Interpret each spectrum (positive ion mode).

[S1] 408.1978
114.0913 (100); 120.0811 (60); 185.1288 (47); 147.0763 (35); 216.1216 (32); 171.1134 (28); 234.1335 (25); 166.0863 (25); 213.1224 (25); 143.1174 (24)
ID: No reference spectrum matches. No formula scored well. Small ions: 120.0811 C8H10N+. Possible markers: 120.0811 (phenylalanine immonium). RT 27 s.

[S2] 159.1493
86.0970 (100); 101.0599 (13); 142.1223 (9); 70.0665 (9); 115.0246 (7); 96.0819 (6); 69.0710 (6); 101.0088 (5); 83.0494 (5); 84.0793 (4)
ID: C8H19N2O+; most likely C8H18N2O as [M+H]+. No structure assigned. Likely class: Carboxylic acids and derivatives. RT 16 s.
Chance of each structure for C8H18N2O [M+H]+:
  C3:0 Cadaverine, CCC(=O)NCCCCCN 6%
  CC(=O)CNCCCCCN (in silico) 4%
  none of these 90%
Peak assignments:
  142.1223 = C8H16NO+ (loss of NH3)
  96.0819 = C6H10N+ (loss of C2H9NO)
  86.0970 = C5H12N+ (loss of C3H7NO)
  83.0494 = C5H7O+ (loss of C3H12N2)
  69.0710 = C5H9+ (loss of C3H10N2O)

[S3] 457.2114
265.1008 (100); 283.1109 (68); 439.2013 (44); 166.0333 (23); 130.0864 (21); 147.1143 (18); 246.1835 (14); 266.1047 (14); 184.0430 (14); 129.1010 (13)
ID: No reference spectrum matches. Formula candidates: C20H33N4O6S+ (score 0.17, explains 92%). Neutral losses: H2O to 439.2013. RT 27 s.

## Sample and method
Organism or sample type: Homo sapiens
Instrument: maXis
Study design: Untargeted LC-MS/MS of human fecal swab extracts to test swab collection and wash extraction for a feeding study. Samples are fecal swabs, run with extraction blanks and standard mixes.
This injection: material: feces (swab extract); extract: 90% ethanol, resuspended in 50% methanol; method: C18 RP-UHPLC, positive ESI, Bruker maXis Impact HD
Dataset: feeding study
MassIVE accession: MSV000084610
